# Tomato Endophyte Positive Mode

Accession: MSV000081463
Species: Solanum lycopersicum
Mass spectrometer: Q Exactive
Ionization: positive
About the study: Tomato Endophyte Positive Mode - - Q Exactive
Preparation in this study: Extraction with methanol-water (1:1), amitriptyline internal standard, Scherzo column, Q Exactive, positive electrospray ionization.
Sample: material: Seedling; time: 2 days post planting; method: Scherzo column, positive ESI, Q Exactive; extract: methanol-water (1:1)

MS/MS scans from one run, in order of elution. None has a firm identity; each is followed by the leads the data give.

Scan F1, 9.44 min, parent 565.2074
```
mz 105.070; h 8; ion C8H9+
mz 110.036; h 12; ion C6H6O2+•
mz 111.044; h 25; ion C6H7O2+
mz 125.060; h 20; ion C7H9O2+
mz 151.039; h 46; ion C8H7O3+
mz 153.055; h 91; ion C8H9O3+
mz 161.060; h 11; ion C10H9O2+
mz 167.071; h 26; ion C9H11O3+
mz 175.075; h 12; ion C11H11O2+
mz 187.076; h 9; ion C12H11O2+
mz 189.055; h 10; ion C11H9O3+
mz 216.079; h 18; ion C13H12O3+•
mz 219.081; h 9; ion C16H11O+
mz 229.087; h 17; ion C14H13O3+
mz 251.106; h 21; ion C17H15O2+
mz 264.078; h 18; ion C17H12O3+•
mz 265.085; h 9; ion C17H13O3+
mz 276.078; h 8
mz 277.084; h 10
mz 279.101; h 15; ion C18H15O3+
mz 293.080; h 7; ion C18H13O4+
mz 307.096; h 58; ion C19H15O4+
mz 308.104; h 10
mz 319.096; h 12; ion C20H15O4+
mz 321.112; h 8; ion C20H17O4+
mz 337.107; h 8; ion C20H17O5+
mz 339.123; h 100; ion C20H19O5+
mz 351.124; h 27; ion C21H19O5+
```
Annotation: Ion formula probably C31H33O10+. Confidence 0.82.

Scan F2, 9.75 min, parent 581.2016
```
mz 110.036; h 9
mz 111.044; h 24; ion C6H7O2+
mz 121.028; h 16; ion C7H5O2+
mz 125.060; h 17; ion C7H9O2+
mz 151.039; h 54; ion C8H7O3+
mz 153.055; h 96; ion C8H9O3+
mz 167.070; h 7; ion C9H11O3+
mz 173.059; h 7; ion C11H9O2+
mz 178.062; h 5
mz 191.070; h 6; ion C11H11O3+
mz 224.083; h 6
mz 235.075; h 6; ion C16H11O2+
mz 245.080; h 16; ion C14H13O4+
mz 249.091; h 7; ion C17H13O2+
mz 252.078; h 18; ion C16H12O3+•
mz 263.071; h 6; ion C17H11O3+
mz 264.078; h 5
mz 267.101; h 18; ion C17H15O3+
mz 277.085; h 6; ion C18H13O3+
mz 280.073; h 7
mz 295.096; h 18; ion C18H15O4+
mz 307.095; h 6; ion C19H15O4+
mz 323.091; h 100; ion C19H15O5+
mz 325.107; h 5; ion C19H17O5+
mz 355.118; h 90; ion C20H19O6+
mz 367.116; h 9; ion C21H19O6+
mz 385.128; h 7; ion C21H21O7+ loss of C10H12O4
mz 447.347; h 5
```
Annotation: Ion formula probably C31H33O11+. Confidence 0.79.

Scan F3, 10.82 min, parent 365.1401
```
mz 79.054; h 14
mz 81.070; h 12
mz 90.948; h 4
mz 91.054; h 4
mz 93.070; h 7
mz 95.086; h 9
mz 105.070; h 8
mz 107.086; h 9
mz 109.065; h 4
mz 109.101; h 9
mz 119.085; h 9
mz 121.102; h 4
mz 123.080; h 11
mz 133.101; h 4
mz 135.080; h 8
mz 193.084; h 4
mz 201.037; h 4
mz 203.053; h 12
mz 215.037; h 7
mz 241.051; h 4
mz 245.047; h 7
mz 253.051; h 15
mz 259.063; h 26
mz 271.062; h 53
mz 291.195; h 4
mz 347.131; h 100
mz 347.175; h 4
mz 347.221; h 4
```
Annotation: Precursor loses H2O to 347.131. Fragments with one fitting formula: 135.080 C9H11O+, 123.080 C8H11O+, 119.085 C9H11+, 109.101 C8H13+, 107.086 C8H11+, 105.070 C8H9+, 95.086 C7H11+, 93.070 C7H9+, 81.070 C6H9+, 79.054 C6H7+. Candidate ion formulas, none certain: C21H22N2O2P+, score 0.24; C19H25O5S+, score 0.12; C18H22N4NaOS+, score 0.08.

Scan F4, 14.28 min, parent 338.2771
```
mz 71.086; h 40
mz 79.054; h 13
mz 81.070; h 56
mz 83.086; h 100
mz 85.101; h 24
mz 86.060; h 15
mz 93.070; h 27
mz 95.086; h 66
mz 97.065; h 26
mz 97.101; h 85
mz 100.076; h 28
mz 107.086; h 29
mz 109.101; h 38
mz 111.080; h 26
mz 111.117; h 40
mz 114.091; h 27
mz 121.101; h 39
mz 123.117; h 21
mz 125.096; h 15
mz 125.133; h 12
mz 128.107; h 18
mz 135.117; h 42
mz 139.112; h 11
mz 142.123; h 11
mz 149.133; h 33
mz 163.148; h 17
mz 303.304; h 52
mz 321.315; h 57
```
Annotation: Ion formula probably C21H37O3+. What was isolated is the M+1 isotope of that ion. Confidence 0.72.
